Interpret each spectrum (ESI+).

{"id": 1, "precursor_mz": 499.2686, "precursor_charge": "1+", "mz": [91.0543, 101.0710, 105.0698, 109.0647, 119.0856, 131.0855, 145.1013, 171.1170, 177.0910, 195.1164], "intensity": [22, 100, 38, 23, 85, 22, 25, 23, 21, 20], "annotation": ["C7H7+", "", "C8H9+", "C7H9O+", "C9H11+", "C10H11+", "C11H13+", "C13H15+", "C11H13O2+", "C15H15+"]}
-> Ion formula C29H39O7+; adduct and structure open. Eluted at 627 s.

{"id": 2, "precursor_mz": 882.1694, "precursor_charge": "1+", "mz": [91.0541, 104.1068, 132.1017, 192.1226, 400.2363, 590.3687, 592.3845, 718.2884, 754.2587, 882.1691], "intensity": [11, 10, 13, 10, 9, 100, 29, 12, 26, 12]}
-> By mass alone: 132.1017 C6H14NO2+, 104.1068 C5H14NO+, 91.0541 C7H7+. Eluted at 607 s.

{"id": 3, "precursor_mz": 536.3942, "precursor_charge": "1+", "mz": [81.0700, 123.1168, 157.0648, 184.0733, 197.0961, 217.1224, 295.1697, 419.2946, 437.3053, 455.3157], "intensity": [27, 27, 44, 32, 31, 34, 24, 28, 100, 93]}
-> Candidate ion formulas, none certain: C31H54NO6+, score 0.89. Under C31H54NO6+: main product ions: 455.3157 C29H43O4+, 437.3053 C29H41O3+, 419.2946 C29H39O2+, 217.1224 C14H17O2+, 197.0961 C14H13O+, 157.0648 C11H9O+, 123.1168 C9H15+, 81.0700 C6H9+. Eluted at 630 s.

{"id": 4, "precursor_mz": 675.3385, "precursor_charge": "1+", "mz": [508.2122, 522.2264, 523.2320, 537.2507, 579.2601, 581.2390, 596.1739, 596.2631, 611.2867, 643.3103], "intensity": [2, 2, 8, 4, 7, 38, 2, 28, 100, 8], "annotation": ["", "", "C30H35O8+", "", "C34H35N4O5+ loss of C3H12O3", "", "", "", "C35H39N4O6+ loss of C2H8O2", ""]}
-> Tentative composition C37H47N4O8+. Likely class: Tetrapyrroles and derivatives. Eluted at 613 s.

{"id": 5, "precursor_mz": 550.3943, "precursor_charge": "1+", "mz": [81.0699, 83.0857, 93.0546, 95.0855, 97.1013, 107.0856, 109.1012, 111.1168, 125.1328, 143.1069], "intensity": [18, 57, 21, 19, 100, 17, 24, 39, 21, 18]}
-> Candidate ion formulas, none certain: C28H56NO9+, score 0.76. Top candidate: [M+NH4]+ of C28H52O9. Under C28H56NO9+: peaks explained: 143.1069 C8H15O2+, 125.1328 C9H17+, 111.1168 C8H15+, 109.1012 C8H13+, 107.0856 C8H11+, 97.1013 C7H13+, 95.0855 C7H11+, 93.0546 C3H9O3+, 83.0857 C6H11+, 81.0699 C6H9+. Eluted at 677 s.

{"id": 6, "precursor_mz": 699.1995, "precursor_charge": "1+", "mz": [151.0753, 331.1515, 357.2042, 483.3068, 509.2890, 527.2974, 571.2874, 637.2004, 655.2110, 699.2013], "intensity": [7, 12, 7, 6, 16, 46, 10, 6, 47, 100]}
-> Precursor loses CO2 to 655.2110. By mass alone: 151.0753 C9H11O2+. Eluted at 632 s.

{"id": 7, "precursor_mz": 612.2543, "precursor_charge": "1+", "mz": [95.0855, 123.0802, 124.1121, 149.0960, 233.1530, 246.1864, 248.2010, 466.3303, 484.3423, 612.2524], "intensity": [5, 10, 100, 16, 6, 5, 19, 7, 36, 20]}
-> By mass alone: 149.0960 C10H13O+, 124.1121 C8H14N+, 123.0802 C8H11O+. Eluted at 635 s.

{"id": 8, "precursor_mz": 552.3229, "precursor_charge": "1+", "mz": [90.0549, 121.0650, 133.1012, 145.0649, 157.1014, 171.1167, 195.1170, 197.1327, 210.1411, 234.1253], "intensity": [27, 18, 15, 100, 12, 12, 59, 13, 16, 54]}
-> By mass alone: 171.1167 C13H15+, 157.1014 C12H13+, 133.1012 C10H13+, 121.0650 C8H9O+, 90.0549 C3H8NO2+. Eluted at 699 s.

{"id": 9, "precursor_mz": 391.2844, "mz": [81.0700, 89.0598, 95.0855, 109.1012, 119.0854, 133.0857, 149.0234, 167.0342, 359.2574, 391.2853], "intensity": [9, 19, 7, 5, 4, 6, 100, 9, 6, 25], "annotation": ["C6H9+", "", "C7H11+", "C8H13+", "C9H11+", "", "C8H5O3+", "C8H7O4+", "C23H35O3+ loss of CH4O", "C24H39O4+ precursor"]}
-> Ion C24H39O4+, likely [M+H]+ of C24H38O4; structure open. Eluted at 684 s.
Structure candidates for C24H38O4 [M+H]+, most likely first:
  0.06 dimethyl docosa-10,12-diynedioate, COC(=O)CCCCCCCCC#CC#CCCCCCCCCC(=O)OC
  0.04 C=C1CC23CCC4C(C)(COC(C)=O)CCCC4(C)C2CCC1(OCOC)C3
  0.90 none of these

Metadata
Source given for the study: environmental samples
Acquired on: Q Exactive
Extract: solid phase extraction (PPL), methanol
Material: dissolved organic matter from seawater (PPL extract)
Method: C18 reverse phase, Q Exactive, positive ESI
Project: Lab ETNP 2017 and 2018
MassIVE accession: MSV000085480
